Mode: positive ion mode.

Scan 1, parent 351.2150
81.070 1 C6H9+
93.070 1 C7H9+
95.086 1 C7H11+
99.044 1 C5H7O2+
105.034 8 C7H5O+
107.086 1 C8H11+
109.065 1 C7H9O+
125.096 1 C8H13O+
149.060 4 C9H9O2+
163.028 1
167.068 1 C7H12NaO3+ loss of C11H20O2
207.136 1 C11H20NaO2+ loss of C7H12O3
224.088 1
230.070 4
235.094 1 C11H16NaO4+ loss of C7H16O
238.086 4
247.091 3
251.125 1 C12H20NaO4+ loss of C6H12O
267.053 1
283.084 1
293.135 1 C14H22NaO5+ loss of C4H10
293.172 1 C15H26NaO4+ loss of C3H6O
301.095 1
332.222 1
333.167 1
333.203 6 C18H30NaO4+ loss of H2O
334.204 1
351.215 100 precursor
ID: Tentative composition C18H32NaO5+. tR 2.4 min.

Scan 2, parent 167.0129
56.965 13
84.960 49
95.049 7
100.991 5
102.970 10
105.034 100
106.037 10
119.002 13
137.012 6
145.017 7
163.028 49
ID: Likely calcium adduct ion: CaC5H7N2O2+. This scan alone may not settle the call. tR 2.4 min.

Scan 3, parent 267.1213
72.081 11
81.070 4 C6H9+ loss of C6H11NaO5
84.960 4
93.070 4 C7H9+ loss of C5H11NaO5
95.049 4 C6H7O+ loss of C6H13NaO4
99.044 7 C5H7O2+ loss of C7H13NaO3
105.034 6 C7H5O+ loss of C5H15NaO4
107.086 4 C8H11+ loss of C4H9NaO5
109.065 3 C7H9O+ loss of C5H11NaO4
123.080 4 C8H11O+ loss of C4H9NaO4
125.096 3 C8H13O+ loss of C4H7NaO4
131.086 4 C10H11+ loss of C2H9NaO5
135.081 3 C9H11O+ loss of C3H9NaO4
138.128 4
145.101 4 C11H13+ loss of CH7NaO5
167.107 4 C10H15O2+ loss of C2H5NaO3
171.117 6
173.096 5 C12H13O+ loss of H7NaO4
189.127 5
191.107 9 C12H15O2+ loss of H5NaO3
209.117 7 C12H17O3+ loss of H3NaO2
213.127 3
231.138 10
245.047 3
249.149 9
249.196 15
258.101 7
267.120 100 precursor
ID: Tentative composition C12H20NaO5+. tR 2.5 min.

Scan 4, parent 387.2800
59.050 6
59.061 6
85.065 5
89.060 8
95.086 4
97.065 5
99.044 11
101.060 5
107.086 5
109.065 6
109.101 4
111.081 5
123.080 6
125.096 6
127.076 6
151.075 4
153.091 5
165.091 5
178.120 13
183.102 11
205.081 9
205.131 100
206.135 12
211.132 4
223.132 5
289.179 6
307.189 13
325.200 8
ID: By mass alone: 107.086 C8H11+, 89.060 C4H9O2+, 59.061 C2H7N2+, 59.050 C3H7O+. tR 2.5 min.

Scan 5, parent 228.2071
72.081 100 C4H10N+ loss of C8H16N2O
105.034 14 C7H5O+ loss of C5H21N3
111.044 12
149.060 50
150.063 5
153.128 7 C10H17O+ loss of C2H9N3
156.138 56 C9H18NO+ loss of C3H8N2
157.142 6
163.112 8
181.122 8
183.149 57 C10H19N2O+ loss of C2H7N
184.153 8
191.107 5
ID: Tentative composition C12H26N3O+. This scan alone may not settle the call. tR 2.5 min.

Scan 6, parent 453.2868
58.042 1
59.050 1 C3H7O+
73.029 5 C3H5O2+
80.055 5
81.070 1 C6H9+
87.044 4 C4H7O2+
89.060 17
95.049 1 C6H7O+
95.086 1 C7H11+
97.065 2 C6H9O+
102.068 3
103.039 1 C4H7O3+
107.086 2 C8H11+
111.081 1 C7H11O+
123.081 1 C8H11O+
125.096 2 C8H13O+
133.086 9
151.076 2 C9H11O2+
165.092 1 C10H13O2+
175.098 1 C8H15O4+
177.112 4
213.114 1 C11H17O4+
231.124 2 C11H19O5+
245.140 2 C12H21O5+
337.164 1 C18H25O6+ loss of C7H16O
435.277 3 C25H39O6+ loss of H2O
447.351 1
453.285 100 precursor
ID: Tentative composition C25H41O7+. This scan alone may not settle the call. tR 2.5 min.

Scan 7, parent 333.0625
71.049 1 C4H7O+
81.070 1 C6H9+
95.049 1 C6H7O+
95.085 1 C7H11+
99.044 1 C5H7O2+
105.033 1 C7H5O+
107.085 1 C8H11+
109.065 1 C7H9O+
111.080 1 C7H11O+
123.080 1 C8H11O+
125.096 2 C8H13O+
127.075 1 C7H11O2+
137.059 1 C8H9O2+ loss of C4H5N4NaO2S
143.107 1
149.060 12 C9H9O2+ loss of C3H5N4NaO2S
150.063 2
177.050 1
183.102 2 C11H14NNa+•
251.163 1
269.173 1
279.195 1
299.148 1
333.063 100 precursor
ID: Tentatively Sulfadimethoxine, COc1cc(NS(=O)(=O)c2ccc(N)cc2)nc(OC)n1 (C12H14N4O4S, [M+Na]+). Class: Benzene and substituted derivatives. Another ion of the same compound would help confirm this. tR 2.6 min.

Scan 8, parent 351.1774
235.094 100 C11H16NaO4+ loss of C6H12O2
236.098 13
277.104 10 C13H18NaO5+ loss of C4H10O
293.136 24 C14H22NaO5+ loss of C3H6O
351.177 45 precursor
ID: Ion C17H28NaO6+, likely [M+Na]+ of C17H28O6; structure open. tR 2.5 min.

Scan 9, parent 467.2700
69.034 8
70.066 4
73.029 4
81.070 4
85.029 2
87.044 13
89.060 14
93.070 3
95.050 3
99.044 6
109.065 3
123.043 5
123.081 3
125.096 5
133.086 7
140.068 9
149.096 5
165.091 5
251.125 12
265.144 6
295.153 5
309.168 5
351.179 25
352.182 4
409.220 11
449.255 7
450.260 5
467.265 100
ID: By mass alone: 133.086 C6H13O3+, 125.096 C8H13O+, 123.081 C8H11O+, 99.044 C5H7O2+, 95.050 C6H7O+, 93.070 C7H9+, 89.060 C4H9O2+, 87.044 C4H7O2+, 85.029 C4H5O2+, 81.070 C6H9+, 73.029 C3H5O2+, 70.066 C4H8N+, 69.034 C4H5O+. tR 2.5 min.

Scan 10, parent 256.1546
67.055 5 C5H7+ loss of C8H15NO4
74.097 100
81.070 9 C6H9+ loss of C7H13NO4
85.065 5 C5H9O+ loss of C8H13NO3
93.070 7 C7H9+ loss of C6H13NO4
95.049 8 C6H7O+ loss of C7H15NO3
95.086 11 C7H11+ loss of C6H11NO4
97.065 8 C6H9O+ loss of C7H13NO3
99.044 16 C5H7O2+ loss of C8H15NO2
105.034 40 C7H5O+ loss of C6H17NO3
107.086 8 C8H11+ loss of C5H11NO4
109.065 6 C7H9O+ loss of C6H13NO3
109.101 9 C8H13+ loss of C5H9NO4
111.080 9 C7H11O+ loss of C6H11NO3
119.085 6 C9H11+ loss of C4H11NO4
121.028 9 C7H5O2+ loss of C6H17NO2
121.101 6 C9H13+ loss of C4H9NO4
123.081 9 C8H11O+ loss of C5H11NO3
133.101 15 C10H13+ loss of C3H9NO4
141.091 21 C8H13O2+ loss of C5H9NO2
147.117 5 C11H15+ loss of C2H7NO4
149.060 15
151.112 6 C10H15O+ loss of C3H7NO3
159.080 9 C11H11O+ loss of C2H11NO3
179.107 14 C11H15O2+ loss of C2H7NO2
203.106 11 C13H15O2+ loss of 2 H2O + NH3
221.117 11 C13H17O3+ loss of H2O + NH3
239.128 14 C13H19O4+ loss of NH3
ID: Tentative composition C13H22NO4+. tR 2.5 min.

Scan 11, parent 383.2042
71.049 7 C4H7O+
81.070 5 C6H9+
87.044 7 C4H7O2+
89.060 8 C4H9O2+
93.070 6 C7H9+
95.049 10 C6H7O+
95.086 9 C7H11+
99.044 23 C5H7O2+
104.107 8
107.086 7 C8H11+
109.065 8 C7H9O+
123.042 23
123.081 8 C8H11O+
125.096 8 C8H13O+
139.075 5 C8H11O2+
149.060 19 C9H9O2+
149.096 5 C10H13O+
165.091 6 C10H13O2+
167.069 6
167.107 6 C10H15O2+
184.073 13 C9H12O4+•
267.120 44
268.123 8
290.211 6
309.130 7
325.163 11 C17H25O6+ loss of C3H6O
365.194 7
383.204 100 precursor
ID: Tentative composition C20H31O7+. This scan alone may not settle the call. tR 2.5 min.

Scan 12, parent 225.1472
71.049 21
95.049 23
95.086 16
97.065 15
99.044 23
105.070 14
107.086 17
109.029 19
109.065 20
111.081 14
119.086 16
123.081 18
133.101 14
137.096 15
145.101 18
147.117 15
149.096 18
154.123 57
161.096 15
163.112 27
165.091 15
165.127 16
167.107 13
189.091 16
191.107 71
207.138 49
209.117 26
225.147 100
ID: Precursor loses C2H4O2 to 165.127. By mass alone: 147.117 C11H15+, 133.101 C10H13+, 119.086 C9H11+, 107.086 C8H11+, 105.070 C8H9+, 95.086 C7H11+, 71.049 C4H7O+. tR 2.4 min.

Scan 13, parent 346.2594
59.050 6 C3H7O+
60.045 100
81.070 7 C6H9+
93.070 7 C7H9+
95.086 5 C7H11+
99.044 4 C5H7O2+
99.080 8 C6H11O+
107.086 7 C8H11+
109.101 5 C8H13+
123.080 5 C8H11O+
125.096 12 C8H13O+
133.101 5 C10H13+
139.112 5 C9H15O+
142.123 5
155.107 9 C9H15O2+ loss of C9H21NO3
160.133 13 C8H18NO2+ loss of C10H18O3
173.117 11 C9H17O3+ loss of C9H19NO2
196.133 4
211.133 9
232.154 5 C11H22NO4+ loss of C7H14O
275.200 7 C18H27O2+ loss of H9NO3
293.211 8 C18H29O3+ loss of 2 H2O + NH3
311.185 5
311.222 6 C18H31O4+ loss of H2O + NH3
346.260 19 precursor
ID: Tentative composition C18H36NO5+. This scan alone may not settle the call. tR 2.6 min.

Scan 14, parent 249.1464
55.055 3 C4H7+ loss of C9H15NaO3
81.070 4 C6H9+ loss of C7H13NaO3
83.049 3 C5H7O+ loss of C8H15NaO2
93.070 3 C7H9+ loss of C6H13NaO3
95.049 5 C6H7O+ loss of C7H15NaO2
95.086 4 C7H11+ loss of C6H11NaO3
99.044 4 C5H7O2+ loss of C8H15NaO
105.070 3 C8H9+ loss of C5H13NaO3
107.086 5 C8H11+ loss of C5H11NaO3
109.065 6 C7H9O+ loss of C6H13NaO2
109.101 4 C8H13+ loss of C5H9NaO3
119.085 4 C9H11+ loss of C4H11NaO3
121.065 3 C8H9O+ loss of C5H13NaO2
121.101 5 C9H13+ loss of C4H9NaO3
123.080 4 C8H11O+ loss of C5H11NaO2
124.087 4
131.085 4 C10H11+ loss of C3H11NaO3
133.101 4 C10H13+ loss of C3H9NaO3
135.080 3 C9H11O+ loss of C4H11NaO2
145.101 4 C11H13+ loss of C2H9NaO3
161.096 7 C11H13O+ loss of C2H9NaO2
163.112 3 C11H15O+ loss of C2H7NaO2
171.117 5 C13H15+ loss of H7NaO3
189.091 3
189.127 5 C13H17O+ loss of H5NaO2
191.107 6
231.138 7
249.146 100 precursor
ID: Ion C13H22NaO3+, likely [M+Na]+ of C13H22O3; structure open. This scan alone may not settle the call. tR 2.5 min.

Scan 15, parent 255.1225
105.034 18 C7H5O+ loss of C6H14O4
141.091 5 C8H13O2+ loss of C5H6O3
149.060 100 C9H9O2+ loss of C4H10O3
150.063 11
169.086 18 C9H13O3+ loss of C4H6O2
ID: Tentatively 2-[2-(2-hydroxyethoxy)ethoxy]ethyl benzoate, O=C(OCCOCCOCCO)c1ccccc1 (C13H18O5, [M+H]+). Class: Benzene and substituted derivatives. tR 2.5 min.
Ranked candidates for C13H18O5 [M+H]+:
  2-[2-(2-hydroxyethoxy)ethoxy]ethyl benzoate, O=C(OCCOCCOCCO)c1ccccc1: 0.62
  something else: 0.38

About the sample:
Source: Homo sapiens
Acquired on: Q Exactive
Study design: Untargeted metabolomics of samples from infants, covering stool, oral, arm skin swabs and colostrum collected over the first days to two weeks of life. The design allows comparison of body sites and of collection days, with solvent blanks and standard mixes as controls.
Material: oral cavity swab
Time: day 6
Method: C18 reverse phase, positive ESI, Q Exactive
Extract: ethanol-water (9:1)
Keywords: SEED, untargeted metabolomics, fecal
Accession: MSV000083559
